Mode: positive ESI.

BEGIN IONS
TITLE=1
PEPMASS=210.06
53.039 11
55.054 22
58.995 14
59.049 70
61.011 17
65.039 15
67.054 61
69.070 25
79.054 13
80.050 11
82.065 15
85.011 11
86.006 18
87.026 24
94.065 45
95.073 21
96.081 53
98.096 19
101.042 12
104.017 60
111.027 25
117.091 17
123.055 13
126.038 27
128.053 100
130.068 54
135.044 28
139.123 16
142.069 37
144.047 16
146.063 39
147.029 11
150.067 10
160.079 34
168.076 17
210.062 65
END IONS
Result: Fragments with one fitting formula: 96.081 C6H10N+, 94.065 C6H8N+, 82.065 C5H8N+, 80.050 C5H6N+, 79.054 C6H7+, 69.070 C5H9+, 67.054 C5H7+, 65.039 C5H5+, 59.049 C3H7O+, 55.054 C4H7+, 53.039 C4H5+. Formula: undetermined. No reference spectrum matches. tR 429 s.

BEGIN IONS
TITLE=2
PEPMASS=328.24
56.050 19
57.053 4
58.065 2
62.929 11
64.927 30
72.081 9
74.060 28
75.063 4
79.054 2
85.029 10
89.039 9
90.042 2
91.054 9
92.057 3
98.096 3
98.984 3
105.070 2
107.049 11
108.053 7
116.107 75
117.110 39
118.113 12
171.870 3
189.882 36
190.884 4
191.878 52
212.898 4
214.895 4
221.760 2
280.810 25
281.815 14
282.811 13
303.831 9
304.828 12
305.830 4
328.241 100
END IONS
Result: Fragments with one fitting formula: 116.107 C6H14NO+, 107.049 C7H7O+, 91.054 C7H7+, 89.039 C7H5+, 85.029 C4H5O2+, 74.060 C3H8NO+, 72.081 C4H10N+, 56.050 C3H6N+. Formula: undetermined. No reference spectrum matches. tR 434 s.

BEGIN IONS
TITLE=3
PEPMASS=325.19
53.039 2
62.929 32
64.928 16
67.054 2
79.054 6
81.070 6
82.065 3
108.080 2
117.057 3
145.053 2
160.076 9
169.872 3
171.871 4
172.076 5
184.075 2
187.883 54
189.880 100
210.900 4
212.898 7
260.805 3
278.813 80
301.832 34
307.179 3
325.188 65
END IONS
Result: Fragments with one fitting formula: 81.070 C6H9+, 79.054 C6H7+. Formula: undetermined. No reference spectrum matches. tR 441 s.

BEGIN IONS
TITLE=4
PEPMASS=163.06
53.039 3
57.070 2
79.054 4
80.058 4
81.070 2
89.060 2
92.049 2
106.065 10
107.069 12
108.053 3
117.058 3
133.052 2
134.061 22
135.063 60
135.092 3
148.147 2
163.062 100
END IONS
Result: Fragments with one fitting formula: 53.039 C4H5+. Formula: undetermined. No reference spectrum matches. tR 442 s.

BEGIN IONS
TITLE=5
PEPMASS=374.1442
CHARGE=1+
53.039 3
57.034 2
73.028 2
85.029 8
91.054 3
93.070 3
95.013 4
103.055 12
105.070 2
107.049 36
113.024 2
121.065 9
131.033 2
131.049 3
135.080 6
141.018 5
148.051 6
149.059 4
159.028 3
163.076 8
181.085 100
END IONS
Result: Fragments with one fitting formula: 121.065 C8H9O+, 107.049 C7H7O+, 103.055 C8H7+, 85.029 C4H5O2+. Formula: undetermined. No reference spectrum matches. tR 445 s.

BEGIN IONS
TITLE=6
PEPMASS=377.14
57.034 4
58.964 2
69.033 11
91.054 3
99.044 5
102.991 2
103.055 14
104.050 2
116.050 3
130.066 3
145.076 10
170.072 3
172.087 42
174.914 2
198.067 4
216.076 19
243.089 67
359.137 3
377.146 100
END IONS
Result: Fragments with one fitting formula: 145.076 C9H9N2+, 103.055 C8H7+, 99.044 C5H7O2+, 69.033 C4H5O+, 57.034 C3H5O+. Formula: undetermined. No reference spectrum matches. tR 466 s.

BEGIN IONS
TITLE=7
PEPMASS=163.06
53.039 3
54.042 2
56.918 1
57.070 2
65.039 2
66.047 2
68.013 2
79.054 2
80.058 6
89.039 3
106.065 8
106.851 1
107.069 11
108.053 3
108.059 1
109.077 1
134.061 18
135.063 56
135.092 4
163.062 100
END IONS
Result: Fragments with one fitting formula: 53.039 C4H5+. Formula: undetermined. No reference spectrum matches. tR 479 s.

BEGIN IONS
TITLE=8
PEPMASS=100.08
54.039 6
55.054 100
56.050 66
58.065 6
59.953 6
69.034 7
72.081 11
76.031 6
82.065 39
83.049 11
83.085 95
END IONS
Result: Formula: undetermined. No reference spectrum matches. tR 483 s.

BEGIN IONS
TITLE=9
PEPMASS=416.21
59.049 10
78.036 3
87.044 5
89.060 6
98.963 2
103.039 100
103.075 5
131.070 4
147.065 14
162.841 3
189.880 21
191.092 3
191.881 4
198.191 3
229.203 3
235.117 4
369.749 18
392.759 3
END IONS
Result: Fragments with one fitting formula: 147.065 C6H11O4+, 103.039 C4H7O3+, 89.060 C4H9O2+, 59.049 C3H7O+. Formula: undetermined. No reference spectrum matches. tR 496 s.

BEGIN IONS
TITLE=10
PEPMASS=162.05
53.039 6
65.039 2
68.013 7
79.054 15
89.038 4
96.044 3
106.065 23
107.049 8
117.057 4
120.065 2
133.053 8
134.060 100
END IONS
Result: Formula: undetermined. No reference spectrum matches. tR 518 s.

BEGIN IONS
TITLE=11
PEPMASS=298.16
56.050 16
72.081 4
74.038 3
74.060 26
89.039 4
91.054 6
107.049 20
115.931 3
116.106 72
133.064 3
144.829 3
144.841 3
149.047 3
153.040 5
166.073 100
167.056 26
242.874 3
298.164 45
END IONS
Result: Fragments with one fitting formula: 167.056 C6H7N4O2+, 91.054 C7H7+, 74.060 C3H8NO+, 56.050 C3H6N+. Formula: undetermined. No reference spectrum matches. tR 535 s.

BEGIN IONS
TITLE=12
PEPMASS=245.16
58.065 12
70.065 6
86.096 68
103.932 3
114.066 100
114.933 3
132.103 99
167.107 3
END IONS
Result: Fragments with one fitting formula: 114.066 C4H8N3O+, 86.096 C5H12N+, 70.065 C4H8N+, 58.065 C3H8N+. Possible markers: 86.096 (leucine or isoleucine immonium). Formula: undetermined. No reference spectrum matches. tR 541 s.

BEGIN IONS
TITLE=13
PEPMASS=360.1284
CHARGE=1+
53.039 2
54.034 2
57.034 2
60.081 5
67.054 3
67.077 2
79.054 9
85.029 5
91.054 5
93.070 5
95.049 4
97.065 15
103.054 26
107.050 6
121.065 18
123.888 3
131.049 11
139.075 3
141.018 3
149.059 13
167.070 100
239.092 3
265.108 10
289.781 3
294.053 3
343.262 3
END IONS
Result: Fragments with one fitting formula: 121.065 C8H9O+, 103.054 C8H7+, 97.065 C6H9O+, 93.070 C7H9+, 91.054 C7H7+, 85.029 C4H5O2+, 79.054 C6H7+. Formula: undetermined. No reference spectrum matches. tR 553 s.

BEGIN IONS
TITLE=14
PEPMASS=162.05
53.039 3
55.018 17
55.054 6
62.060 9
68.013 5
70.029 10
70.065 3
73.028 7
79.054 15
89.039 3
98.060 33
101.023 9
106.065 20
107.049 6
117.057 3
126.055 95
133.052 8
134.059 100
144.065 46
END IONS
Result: Fragments with one fitting formula: 62.060 C2H8NO+. Formula: undetermined. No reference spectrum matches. tR 586 s.

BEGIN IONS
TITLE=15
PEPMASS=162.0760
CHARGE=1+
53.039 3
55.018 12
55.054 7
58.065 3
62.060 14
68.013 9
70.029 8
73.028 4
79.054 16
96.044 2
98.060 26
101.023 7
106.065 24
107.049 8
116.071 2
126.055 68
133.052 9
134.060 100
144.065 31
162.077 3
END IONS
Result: Fragments with one fitting formula: 144.065 C6H10NO3+, 101.023 C4H5O3+, 98.060 C5H8NO+, 70.029 C3H4NO+, 62.060 C2H8NO+, 55.054 C4H7+, 55.018 C3H3O+. Formula: undetermined. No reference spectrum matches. tR 587 s.

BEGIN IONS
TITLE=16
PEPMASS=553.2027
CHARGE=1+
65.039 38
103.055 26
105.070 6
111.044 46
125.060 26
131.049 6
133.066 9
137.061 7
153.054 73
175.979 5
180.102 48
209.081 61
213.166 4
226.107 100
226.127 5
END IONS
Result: Fragments with one fitting formula: 125.060 C7H9O2+, 111.044 C6H7O2+, 105.070 C8H9+, 103.055 C8H7+, 65.039 C5H5+. Formula: undetermined. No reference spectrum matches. tR 612 s.

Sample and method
Sample origin: Homo sapiens
Acquired on: Q Exactive
Run details: material: urine; clinical group: resistant hypertension patients; method: pHILIC, Q Exactive, positive mode MS/MS; smoking: NonSmoker; extract: chloroform/methanol/water (1:3:1)
Data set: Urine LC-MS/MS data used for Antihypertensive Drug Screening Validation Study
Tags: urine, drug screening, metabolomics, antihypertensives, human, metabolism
